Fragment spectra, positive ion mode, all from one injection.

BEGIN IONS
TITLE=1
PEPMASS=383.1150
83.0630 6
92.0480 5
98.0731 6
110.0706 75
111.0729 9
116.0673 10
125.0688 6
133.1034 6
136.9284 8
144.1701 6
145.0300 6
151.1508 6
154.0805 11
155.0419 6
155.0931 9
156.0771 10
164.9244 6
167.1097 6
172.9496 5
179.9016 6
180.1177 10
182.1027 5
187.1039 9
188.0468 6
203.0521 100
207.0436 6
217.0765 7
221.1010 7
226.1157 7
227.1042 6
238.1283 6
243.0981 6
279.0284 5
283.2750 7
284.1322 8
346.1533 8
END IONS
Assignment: Ion formula probably C12H24NaO12+. This scan alone may not settle the call. Confidence 0.83. RT 0.3 min.
Fragment ions: 221.1010: C9H17O6+; 203.0521: C6H12NaO6+

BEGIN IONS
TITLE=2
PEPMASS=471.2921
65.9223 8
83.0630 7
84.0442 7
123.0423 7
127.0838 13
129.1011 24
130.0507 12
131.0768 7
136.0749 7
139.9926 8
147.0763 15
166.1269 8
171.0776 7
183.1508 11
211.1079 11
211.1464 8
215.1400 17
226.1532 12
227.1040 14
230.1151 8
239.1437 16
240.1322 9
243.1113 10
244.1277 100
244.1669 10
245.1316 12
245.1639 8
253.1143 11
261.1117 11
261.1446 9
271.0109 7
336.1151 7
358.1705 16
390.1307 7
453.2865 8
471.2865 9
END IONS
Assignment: Ion formula probably C21H39N6O6+. Confidence 0.61. RT 0.6 min.
Fragment ions: 471.2865: C21H39N6O6+ precursor; 358.1705: C14H24N5O6+; 261.1446: C11H21N2O5+; 253.1143: C7H17N4O6+; 245.1639: C15H21N2O+; 244.1277: C10H18N3O4+; 243.1113: C14H15N2O2+; 226.1532: C11H20N3O2+; 215.1400: C10H19N2O3+; 211.1464: C16H19+; 211.1079: C10H15N2O3+; 147.0763: C5H11N2O3+; 136.0749: C8H10NO+; 130.0507: C5H8NO3+; 129.1011: C6H13N2O+; 84.0442: C4H6NO+

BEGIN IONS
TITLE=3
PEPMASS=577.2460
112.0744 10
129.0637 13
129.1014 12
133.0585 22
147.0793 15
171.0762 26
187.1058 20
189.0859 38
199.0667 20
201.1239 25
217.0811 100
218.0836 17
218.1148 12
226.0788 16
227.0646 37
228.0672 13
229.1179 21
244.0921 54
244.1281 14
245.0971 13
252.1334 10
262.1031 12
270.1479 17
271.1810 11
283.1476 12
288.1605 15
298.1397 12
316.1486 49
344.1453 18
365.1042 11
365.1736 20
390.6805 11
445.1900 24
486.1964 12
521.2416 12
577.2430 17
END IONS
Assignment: C22H37N6O12+; most likely C22H36N6O12 as [M+H]+. No structure assigned. Class: Carboxylic acids and derivatives. Confidence 0.88. RT 0.6 min.
Fragment ions: 577.2430: C22H37N6O12+ precursor; 521.2416: C21H37N4O11+ (CN2O lost); 365.1736: C19H21N6O2+; 316.1486: C13H22N3O6+; 298.1397: C13H20N3O5+; 271.1810: C17H23N2O+; 270.1479: C17H20NO2+; 262.1031: C9H16N3O6+; 252.1334: C12H18N3O3+; 244.1281: C10H18N3O4+; 244.0921: C9H14N3O5+; 227.0646: C9H11N2O5+; 201.1239: C9H17N2O3+; 189.0859: C7H13N2O4+; 171.0762: C7H11N2O3+; 147.0793: C10H11O+; 129.1014: C6H13N2O+; 112.0744: C6H10NO+

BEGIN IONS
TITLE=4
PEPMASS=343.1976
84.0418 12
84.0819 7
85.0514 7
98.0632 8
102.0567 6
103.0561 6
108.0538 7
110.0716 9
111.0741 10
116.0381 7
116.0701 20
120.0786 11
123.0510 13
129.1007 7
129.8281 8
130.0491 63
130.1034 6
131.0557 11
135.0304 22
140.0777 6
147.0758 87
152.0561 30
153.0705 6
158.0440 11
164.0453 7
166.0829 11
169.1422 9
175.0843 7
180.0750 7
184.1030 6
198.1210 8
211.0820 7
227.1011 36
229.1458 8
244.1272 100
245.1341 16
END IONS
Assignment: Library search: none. No formula scored well. Fragments with one fitting formula: 130.0491 C5H8NO3+, 116.0701 C5H10NO2+. RT 0.7 min.

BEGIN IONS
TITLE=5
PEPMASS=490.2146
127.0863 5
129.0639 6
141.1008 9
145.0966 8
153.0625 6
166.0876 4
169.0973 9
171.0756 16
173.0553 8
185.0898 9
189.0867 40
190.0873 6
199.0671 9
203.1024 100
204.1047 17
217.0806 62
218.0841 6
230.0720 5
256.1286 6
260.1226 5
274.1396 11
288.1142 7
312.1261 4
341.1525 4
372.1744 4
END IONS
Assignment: Ion formula probably C19H32N5O10+. Confidence 0.69. RT 0.8 min.
Fragment ions: 341.1525: C12H25N2O9+; 312.1261: C11H22NO9+; 288.1142: C6H18N5O8+; 274.1396: C11H20N3O5+; 260.1226: C10H18N3O5+; 256.1286: C11H18N3O4+; 217.0806: C8H13N2O5+; 203.1024: C8H15N2O4+; 189.0867: C7H13N2O4+; 173.0553: C6H9N2O4+; 171.0756: C7H11N2O3+; 169.0973: C8H13N2O2+; 145.0966: C6H13N2O2+; 127.0863: C6H11N2O+

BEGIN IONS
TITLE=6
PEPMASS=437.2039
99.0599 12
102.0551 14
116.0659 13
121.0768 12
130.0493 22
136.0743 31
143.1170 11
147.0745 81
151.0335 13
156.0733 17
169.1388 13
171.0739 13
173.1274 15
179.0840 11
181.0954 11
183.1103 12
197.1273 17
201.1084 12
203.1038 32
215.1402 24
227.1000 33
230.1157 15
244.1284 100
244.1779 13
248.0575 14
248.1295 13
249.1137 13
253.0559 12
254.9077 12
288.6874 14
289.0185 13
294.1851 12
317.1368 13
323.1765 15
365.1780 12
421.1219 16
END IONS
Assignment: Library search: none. No formula scored well. Fragments with one fitting formula: 130.0493 C5H8NO3+, 102.0551 C4H8NO2+. RT 1.6 min.

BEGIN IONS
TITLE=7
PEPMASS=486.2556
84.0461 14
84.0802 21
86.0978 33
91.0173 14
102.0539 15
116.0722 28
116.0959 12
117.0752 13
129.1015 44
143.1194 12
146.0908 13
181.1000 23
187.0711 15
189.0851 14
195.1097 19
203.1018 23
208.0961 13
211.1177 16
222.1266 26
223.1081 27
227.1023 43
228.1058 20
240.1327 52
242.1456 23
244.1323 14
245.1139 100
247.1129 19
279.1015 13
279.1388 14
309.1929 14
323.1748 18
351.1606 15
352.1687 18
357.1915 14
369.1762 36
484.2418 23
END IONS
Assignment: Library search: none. No formula scored well. Fragments with one fitting formula: 146.0908 C5H12N3O2+, 102.0539 C4H8NO2+, 84.0802 C5H10N+. RT 2.4 min.

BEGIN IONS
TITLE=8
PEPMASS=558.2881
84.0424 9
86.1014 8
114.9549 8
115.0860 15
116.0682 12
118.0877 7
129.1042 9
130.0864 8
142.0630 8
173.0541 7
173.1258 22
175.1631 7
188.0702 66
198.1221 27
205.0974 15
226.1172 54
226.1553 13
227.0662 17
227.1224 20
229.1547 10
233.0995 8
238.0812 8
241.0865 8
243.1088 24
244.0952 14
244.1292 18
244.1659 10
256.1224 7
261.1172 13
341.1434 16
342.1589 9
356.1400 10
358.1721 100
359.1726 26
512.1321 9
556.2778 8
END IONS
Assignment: Ion formula probably C23H40N7O9+. Confidence 0.59. RT 2.5 min.
Fragment ions: 358.1721: C14H24N5O6+; 356.1400: C10H22N5O9+; 342.1589: C10H24N5O8+; 341.1434: C14H21N4O6+; 256.1224: C6H18N5O6+; 244.1659: C11H22N3O3+; 243.1088: C9H15N4O4+; 229.1547: C11H21N2O3+; 226.1553: C11H20N3O2+; 226.1172: C10H16N3O3+; 205.0974: C11H13N2O2+; 198.1221: C9H16N3O2+; 188.0702: C11H10NO2+; 173.0541: C6H9N2O4+; 130.0864: C6H12NO2+; 115.0860: C5H11N2O+
Structure candidates for C23H39N7O9 [M+H]+, most likely first: CC(C)CC(NC(=O)C(N)CO)C(=O)N1CCCC1C(=O)NC(CCC(N)=O)C(=O)NC(CC(N)=O)C(=O)O, p=0.08; CC(C)C(N)C(=O)NC(C(=O)N1CCCC1C(=O)NC(CCC(N)=O)C(=O)NCC(=O)NCC(=O)O)C(C)O (in silico), p=0.04; none of these, p=0.88

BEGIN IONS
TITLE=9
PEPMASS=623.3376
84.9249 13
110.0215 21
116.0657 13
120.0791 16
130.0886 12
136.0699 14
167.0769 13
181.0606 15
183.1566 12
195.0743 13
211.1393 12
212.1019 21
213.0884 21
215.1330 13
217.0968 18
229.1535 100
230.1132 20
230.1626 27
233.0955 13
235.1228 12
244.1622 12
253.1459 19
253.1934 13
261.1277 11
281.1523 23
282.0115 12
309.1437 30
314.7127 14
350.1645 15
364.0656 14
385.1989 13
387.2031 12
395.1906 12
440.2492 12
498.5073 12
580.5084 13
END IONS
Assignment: Ion formula probably C29H47N6O9+. This spectrum alone may not be enough to confirm it. Confidence 0.56. RT 4.4 min.
Fragment ions: 395.1906: C18H27N4O6+; 364.0656: C16H14NO9+; 350.1645: C12H24N5O7+; 253.1934: C19H25+; 235.1228: C16H15N2+; 233.0955: C17H13O+; 230.1626: C14H20N3+; 230.1132: C9H16N3O4+; 229.1535: C11H21N2O3+; 217.0968: C12H13N2O2+; 213.0884: C10H9N6+; 212.1019: C9H14N3O3+; 211.1393: C6H19N4O4+; 181.0606: C8H9N2O3+; 120.0791: C8H10N+

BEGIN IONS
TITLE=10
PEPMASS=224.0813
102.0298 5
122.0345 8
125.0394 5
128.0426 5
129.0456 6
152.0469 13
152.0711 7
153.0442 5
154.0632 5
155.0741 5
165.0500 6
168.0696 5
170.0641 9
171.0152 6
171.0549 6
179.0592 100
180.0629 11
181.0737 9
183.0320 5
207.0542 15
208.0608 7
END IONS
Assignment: Likely phenazine-1-carboxamide, NC(=O)c1cccc2nc3ccccc3nc12 (C13H9N3O, [M+H]+). Class: Diazanaphthalenes. Confidence 0.89. RT 4.4 min.
Fragment ions: 207.0542: C13H7N2O+ (NH3 lost); 179.0592: C12H7N2+ (CH3NO lost); 171.0549: C10H7N2O+ (C3H3N lost); 129.0456: C8H5N2+ (C5H5NO lost); 122.0345: C5H4N3O+
Structure candidates for C13H9N3O [M+H]+, most likely first: phenazine-1-carboxamide, NC(=O)c1cccc2nc3ccccc3nc12, p=0.89; none of these, p=0.11

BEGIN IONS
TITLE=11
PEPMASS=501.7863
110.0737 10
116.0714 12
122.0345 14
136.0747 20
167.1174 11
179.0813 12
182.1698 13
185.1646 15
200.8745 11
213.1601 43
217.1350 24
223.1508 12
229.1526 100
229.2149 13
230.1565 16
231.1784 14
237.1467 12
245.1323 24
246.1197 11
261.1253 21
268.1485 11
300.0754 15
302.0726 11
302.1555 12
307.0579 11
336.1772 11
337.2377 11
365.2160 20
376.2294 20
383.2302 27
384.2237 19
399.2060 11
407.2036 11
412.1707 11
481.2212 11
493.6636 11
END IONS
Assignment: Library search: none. No formula scored well. Fragments with one fitting formula: 116.0714 C5H10NO2+. RT 4.5 min.

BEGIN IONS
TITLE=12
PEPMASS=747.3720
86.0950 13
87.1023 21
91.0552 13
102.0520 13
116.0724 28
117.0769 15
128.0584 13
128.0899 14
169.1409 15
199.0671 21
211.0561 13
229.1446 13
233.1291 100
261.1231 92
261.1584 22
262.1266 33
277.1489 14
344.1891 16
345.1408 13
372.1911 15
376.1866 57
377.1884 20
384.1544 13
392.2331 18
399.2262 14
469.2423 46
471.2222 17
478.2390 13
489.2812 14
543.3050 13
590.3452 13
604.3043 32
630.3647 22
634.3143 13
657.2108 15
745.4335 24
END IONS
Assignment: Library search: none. No formula scored well. Fragments with one fitting formula: 91.0552 C7H7+, 86.0950 C5H12N+. RT 4.5 min.

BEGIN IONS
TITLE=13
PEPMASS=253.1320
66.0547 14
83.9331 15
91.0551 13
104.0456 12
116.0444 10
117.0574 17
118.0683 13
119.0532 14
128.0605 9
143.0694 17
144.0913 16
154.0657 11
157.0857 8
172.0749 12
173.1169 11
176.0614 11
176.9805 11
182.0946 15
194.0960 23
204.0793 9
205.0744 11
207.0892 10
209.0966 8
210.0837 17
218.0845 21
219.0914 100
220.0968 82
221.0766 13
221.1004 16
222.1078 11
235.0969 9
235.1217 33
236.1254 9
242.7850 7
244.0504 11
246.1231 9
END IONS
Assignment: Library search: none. No formula scored well. Neutral losses: H2O to 235.1217, C2H6O to 207.0892. Fragments with one fitting formula: 91.0551 C7H7+. RT 5.1 min.

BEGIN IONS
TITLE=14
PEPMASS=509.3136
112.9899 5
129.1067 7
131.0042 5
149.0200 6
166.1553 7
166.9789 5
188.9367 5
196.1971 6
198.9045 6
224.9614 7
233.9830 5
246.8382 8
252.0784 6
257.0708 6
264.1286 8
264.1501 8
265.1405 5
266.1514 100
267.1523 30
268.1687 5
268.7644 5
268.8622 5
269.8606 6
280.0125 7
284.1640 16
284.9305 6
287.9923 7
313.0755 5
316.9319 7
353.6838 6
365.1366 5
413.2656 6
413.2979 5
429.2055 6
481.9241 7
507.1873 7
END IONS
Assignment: Likely HHQ, CCCCCCCc1cc(=O)c2ccccc2[nH]1 (C16H21NO, [2M+Na]+). Class: Quinolines and derivatives. Another ion of the same compound would help confirm this. Confidence 0.82. RT 5.5 min.
Fragment ions: 284.1640: C18H22NO2+; 268.1687: C18H22NO+; 257.0708: C17H9N2O+; 166.1553: C9H21NNa+

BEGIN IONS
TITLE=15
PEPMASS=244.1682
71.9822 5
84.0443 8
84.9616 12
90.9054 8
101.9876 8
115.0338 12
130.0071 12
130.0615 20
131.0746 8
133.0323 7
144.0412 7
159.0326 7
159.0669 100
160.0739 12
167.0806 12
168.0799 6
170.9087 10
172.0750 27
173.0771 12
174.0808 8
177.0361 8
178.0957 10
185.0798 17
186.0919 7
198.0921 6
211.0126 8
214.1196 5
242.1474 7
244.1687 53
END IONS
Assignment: C16H22NO+; most likely C16H21NO as [M+H]+. No structure assigned. Class: Quinolines and derivatives. Confidence 0.86. RT 5.9 min.
Fragment ions: 244.1687: C16H22NO+ precursor; 186.0919: C12H12NO+ (C4H10 lost); 172.0750: C11H10NO+ (C5H12 lost); 160.0739: C10H10NO+ (C6H12 lost); 84.0443: C4H6NO+

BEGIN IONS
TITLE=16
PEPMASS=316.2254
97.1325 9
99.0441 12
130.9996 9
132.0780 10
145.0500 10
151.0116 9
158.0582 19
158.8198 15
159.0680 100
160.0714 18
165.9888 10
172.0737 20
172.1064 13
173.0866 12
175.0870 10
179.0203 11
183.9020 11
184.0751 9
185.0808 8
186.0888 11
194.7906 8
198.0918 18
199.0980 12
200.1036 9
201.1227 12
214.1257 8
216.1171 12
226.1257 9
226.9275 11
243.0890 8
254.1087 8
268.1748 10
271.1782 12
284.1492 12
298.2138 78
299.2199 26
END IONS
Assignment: Ion formula probably C20H30NO2+. Confidence 0.59. RT 6.1 min.
Fragment ions: 298.2138: C20H28NO+ (H2O lost); 172.0737: C11H10NO+; 158.0582: C10H8NO+; 99.0441: C5H7O2+

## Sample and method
Organism or sample type: Pseudomonas aeruginosa
Mass spectrometer: maXis
Preparation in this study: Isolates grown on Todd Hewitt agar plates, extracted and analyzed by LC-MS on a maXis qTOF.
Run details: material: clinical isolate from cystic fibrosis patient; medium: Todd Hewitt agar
Title: CF Strains Todd Hewitt Agar
